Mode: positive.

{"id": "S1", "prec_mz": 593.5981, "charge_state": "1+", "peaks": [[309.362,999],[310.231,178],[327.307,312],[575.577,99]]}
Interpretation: Ion formula probably C38H77N2O2+. A better scan would help confirm this. Much of the strong signal is not assigned to this ion. tR 23.8 min.

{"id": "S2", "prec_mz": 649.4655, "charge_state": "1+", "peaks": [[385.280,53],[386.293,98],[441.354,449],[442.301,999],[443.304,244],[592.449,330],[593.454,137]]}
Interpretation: Ion formula probably C42H64O3P+. What was isolated is the M+2 isotope of that ion. tR 24.6 min.

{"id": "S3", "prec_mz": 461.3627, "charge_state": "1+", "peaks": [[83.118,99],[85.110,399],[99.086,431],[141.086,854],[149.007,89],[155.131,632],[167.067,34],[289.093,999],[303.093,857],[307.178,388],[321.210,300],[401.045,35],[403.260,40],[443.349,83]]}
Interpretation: Ion formula probably C29H49O4+. A better scan would help confirm this. Much of the strong signal is not assigned to this ion. tR 22.8 min.

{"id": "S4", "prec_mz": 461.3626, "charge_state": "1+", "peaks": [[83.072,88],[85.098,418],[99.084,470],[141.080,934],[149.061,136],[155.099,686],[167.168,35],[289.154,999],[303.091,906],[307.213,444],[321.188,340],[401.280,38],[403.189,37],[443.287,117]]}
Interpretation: The ion is C29H49O4+. A better scan would help confirm this. Much of the strong signal is not assigned to this ion. tR 23.9 min.

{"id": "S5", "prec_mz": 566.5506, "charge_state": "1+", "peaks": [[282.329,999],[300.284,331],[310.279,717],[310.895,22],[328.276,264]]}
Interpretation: Ion formula probably C36H72NO3+. tR 23.3 min.
Structure candidates for C36H71NO3 [M+H]+, most likely first: CCCCCCCCCCCCCCCCCC(=O)NCCCCCCCCCCCCCCCCCC(=O)O, p=14%; other, p=86%

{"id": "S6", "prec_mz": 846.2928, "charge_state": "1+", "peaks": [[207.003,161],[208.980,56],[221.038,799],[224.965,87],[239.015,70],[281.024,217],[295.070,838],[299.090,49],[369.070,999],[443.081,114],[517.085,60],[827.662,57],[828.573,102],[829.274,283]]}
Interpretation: Likely siloxane background ion. A better scan would help confirm this. tR 24.4 min.

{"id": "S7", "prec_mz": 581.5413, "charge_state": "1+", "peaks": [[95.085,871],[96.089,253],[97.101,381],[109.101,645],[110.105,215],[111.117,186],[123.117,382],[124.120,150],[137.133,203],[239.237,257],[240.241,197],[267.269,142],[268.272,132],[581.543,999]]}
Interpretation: Low-mass fragments fit 137.133 C10H17+, 123.117 C9H15+, 111.117 C8H15+, 109.101 C8H13+, 97.101 C7H13+. tR 24.1 min.

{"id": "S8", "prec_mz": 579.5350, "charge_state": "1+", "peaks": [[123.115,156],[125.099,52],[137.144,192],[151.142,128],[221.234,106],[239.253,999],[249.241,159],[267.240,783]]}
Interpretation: The ion is C37H71O4+. A better scan would help confirm this. tR 24.0 min.

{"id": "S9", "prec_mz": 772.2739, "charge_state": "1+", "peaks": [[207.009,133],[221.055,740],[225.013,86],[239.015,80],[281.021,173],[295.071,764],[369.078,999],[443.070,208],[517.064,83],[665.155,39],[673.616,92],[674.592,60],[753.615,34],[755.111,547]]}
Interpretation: Likely siloxane background ion. A better scan would help confirm this. tR 23.8 min.

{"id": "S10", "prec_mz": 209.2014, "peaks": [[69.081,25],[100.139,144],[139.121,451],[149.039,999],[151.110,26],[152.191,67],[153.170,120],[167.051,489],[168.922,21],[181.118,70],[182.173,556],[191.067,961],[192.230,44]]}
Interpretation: The ion is C13H25N2+. A better scan would help confirm this. Much of the strong signal is not assigned to this ion. tR 23.6 min.

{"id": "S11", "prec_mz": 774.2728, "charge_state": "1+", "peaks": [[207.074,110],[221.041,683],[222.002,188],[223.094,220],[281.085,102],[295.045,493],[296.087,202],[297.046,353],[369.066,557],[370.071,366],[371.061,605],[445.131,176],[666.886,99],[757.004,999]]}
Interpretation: Likely siloxane background ion. A better scan would help confirm this. tR 23.9 min.

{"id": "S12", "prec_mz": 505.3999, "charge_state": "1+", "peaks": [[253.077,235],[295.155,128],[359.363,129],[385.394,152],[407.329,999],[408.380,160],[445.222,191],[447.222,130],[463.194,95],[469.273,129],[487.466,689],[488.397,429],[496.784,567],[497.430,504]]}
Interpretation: Ion formula probably C30H53N2O4+. A better scan would help confirm this. tR 24.2 min.

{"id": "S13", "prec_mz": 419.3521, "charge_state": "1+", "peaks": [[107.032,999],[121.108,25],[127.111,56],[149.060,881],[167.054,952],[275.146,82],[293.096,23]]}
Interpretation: Ion formula probably C27H47O3+. A better scan would help confirm this. Much of the strong signal is not assigned to this ion. tR 23.3 min.

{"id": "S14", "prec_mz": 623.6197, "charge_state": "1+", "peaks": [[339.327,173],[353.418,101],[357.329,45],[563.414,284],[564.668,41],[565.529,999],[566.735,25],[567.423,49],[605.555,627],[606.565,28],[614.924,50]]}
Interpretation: Likely inorganic or metal-containing ion. A better scan would help confirm this. tR 22.8 min.

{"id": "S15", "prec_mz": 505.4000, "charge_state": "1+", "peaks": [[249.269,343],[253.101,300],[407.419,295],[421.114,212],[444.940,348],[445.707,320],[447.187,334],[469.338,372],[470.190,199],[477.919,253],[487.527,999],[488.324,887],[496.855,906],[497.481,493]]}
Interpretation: Ion formula probably C30H53N2O4+. A better scan would help confirm this. Much of the strong signal is not assigned to this ion. tR 23.8 min.

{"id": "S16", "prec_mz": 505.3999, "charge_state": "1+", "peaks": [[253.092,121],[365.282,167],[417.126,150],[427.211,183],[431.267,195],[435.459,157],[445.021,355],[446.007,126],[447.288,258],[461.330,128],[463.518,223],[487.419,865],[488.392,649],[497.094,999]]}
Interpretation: Ion formula probably C30H53N2O4+. A better scan would help confirm this. tR 23.1 min.

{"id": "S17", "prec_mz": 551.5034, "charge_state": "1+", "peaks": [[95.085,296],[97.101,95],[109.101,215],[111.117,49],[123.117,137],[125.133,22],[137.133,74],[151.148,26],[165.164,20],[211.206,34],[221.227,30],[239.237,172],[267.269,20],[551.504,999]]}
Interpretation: The ion is C35H67O4+. Likely class: Glycerolipids. tR 23.1 min.
Peak assignments: 95.085: C7H11+; 97.101: C7H13+; 109.101: C8H13+; 111.117: C8H15+; 123.117: C9H15+; 125.133: C9H17+; 137.133: C10H17+; 151.148: C11H19+; 165.164: C12H21+; 211.206: C14H27O+; 221.227: C16H29+; 239.237: C16H31O+; 267.269: C18H35O+; 551.504: C35H67O4+ precursor

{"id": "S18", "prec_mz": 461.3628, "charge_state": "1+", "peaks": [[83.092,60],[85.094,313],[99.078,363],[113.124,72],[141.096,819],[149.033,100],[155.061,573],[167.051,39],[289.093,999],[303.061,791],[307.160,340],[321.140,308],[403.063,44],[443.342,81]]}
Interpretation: The ion is C29H49O4+. A better scan would help confirm this. Much of the strong signal is not assigned to this ion. tR 23.5 min.

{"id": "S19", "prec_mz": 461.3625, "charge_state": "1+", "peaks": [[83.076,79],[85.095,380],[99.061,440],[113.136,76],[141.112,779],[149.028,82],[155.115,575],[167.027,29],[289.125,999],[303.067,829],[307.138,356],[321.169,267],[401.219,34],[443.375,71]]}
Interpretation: The ion is C29H49O4+. A better scan would help confirm this. Much of the strong signal is not assigned to this ion. tR 23.2 min.

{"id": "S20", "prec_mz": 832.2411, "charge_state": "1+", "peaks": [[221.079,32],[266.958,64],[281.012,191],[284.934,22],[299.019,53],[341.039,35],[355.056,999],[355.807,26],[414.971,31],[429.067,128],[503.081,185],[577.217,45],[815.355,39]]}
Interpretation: Likely siloxane background ion. A better scan would help confirm this. tR 23.5 min.

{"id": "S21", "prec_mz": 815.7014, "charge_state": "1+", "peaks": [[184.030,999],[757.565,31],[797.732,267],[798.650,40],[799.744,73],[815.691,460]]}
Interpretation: Ion formula probably C47H96N2O6P+. tR 24.2 min.

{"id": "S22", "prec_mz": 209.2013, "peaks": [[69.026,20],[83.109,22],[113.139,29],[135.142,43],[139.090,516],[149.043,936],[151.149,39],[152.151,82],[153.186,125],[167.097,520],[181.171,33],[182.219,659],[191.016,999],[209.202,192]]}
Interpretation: Ion formula probably C13H25N2+. A better scan would help confirm this. Much of the strong signal is not assigned to this ion. tR 24.4 min.

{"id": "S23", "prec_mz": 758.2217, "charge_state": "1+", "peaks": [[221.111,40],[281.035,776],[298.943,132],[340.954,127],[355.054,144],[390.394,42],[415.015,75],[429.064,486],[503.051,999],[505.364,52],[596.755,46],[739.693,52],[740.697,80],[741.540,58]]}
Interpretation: Likely siloxane background ion. A better scan would help confirm this. tR 22.8 min.

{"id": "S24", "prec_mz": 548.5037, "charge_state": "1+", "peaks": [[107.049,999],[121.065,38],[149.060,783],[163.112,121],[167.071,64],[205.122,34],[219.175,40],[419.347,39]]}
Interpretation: Likely Irganox 1076, CCCCCCCCCCCCCCCCCCOC(=O)CCc1cc(C(C)(C)C)c(O)c(C(C)(C)C)c1 or a close isomer (C35H62O3, [M+NH4]+). Likely class: Fatty Acyls. tR 23.2 min.
Peak assignments: 107.049: C7H7O+; 149.060: C9H9O2+; 163.112: C11H15O+; 167.071: C9H11O3+; 219.175: C15H23O+
Structure candidates for C35H62O3 [M+NH4]+, most likely first: Irganox 1076, CCCCCCCCCCCCCCCCCCOC(=O)CCc1cc(C(C)(C)C)c(O)c(C(C)(C)C)c1, p=81%; other, p=19%

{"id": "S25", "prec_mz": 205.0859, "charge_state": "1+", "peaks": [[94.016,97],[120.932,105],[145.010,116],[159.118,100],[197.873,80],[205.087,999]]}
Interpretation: Ion formula probably C12H13O3+. tR 23.4 min.

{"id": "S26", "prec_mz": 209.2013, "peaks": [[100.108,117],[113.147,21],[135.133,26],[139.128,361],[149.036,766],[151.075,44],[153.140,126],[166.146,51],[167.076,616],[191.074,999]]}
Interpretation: The ion is C13H25N2+. A better scan would help confirm this. Much of the strong signal is not assigned to this ion. tR 23.3 min.

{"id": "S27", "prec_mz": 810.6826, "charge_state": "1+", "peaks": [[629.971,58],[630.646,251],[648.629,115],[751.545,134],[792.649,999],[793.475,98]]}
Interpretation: Likely the lipid HexCer 42:1;O3 (C48H93NO9, [M+H-H2O]+). A better scan would help confirm this. tR 23.4 min.
Peak assignments: 648.629: C42H82NO3+ (C6H10O5 lost)

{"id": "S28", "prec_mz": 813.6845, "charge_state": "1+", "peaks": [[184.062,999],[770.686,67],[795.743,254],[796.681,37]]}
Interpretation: Ion formula probably C47H94N2O6P+. A better scan would help confirm this. tR 23.3 min.

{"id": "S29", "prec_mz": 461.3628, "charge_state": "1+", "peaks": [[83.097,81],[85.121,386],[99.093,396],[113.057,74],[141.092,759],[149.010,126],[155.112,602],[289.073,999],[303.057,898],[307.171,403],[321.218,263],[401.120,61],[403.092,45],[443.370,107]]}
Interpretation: The ion is C29H49O4+. A better scan would help confirm this. Much of the strong signal is not assigned to this ion. tR 24.4 min.

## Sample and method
Source: Homo sapiens
MS platform: LTQ Velos ETD
Clinical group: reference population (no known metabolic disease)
Method: lipidomics LC-MS/MS positive mode
Material: cerebrospinal fluid
Dataset: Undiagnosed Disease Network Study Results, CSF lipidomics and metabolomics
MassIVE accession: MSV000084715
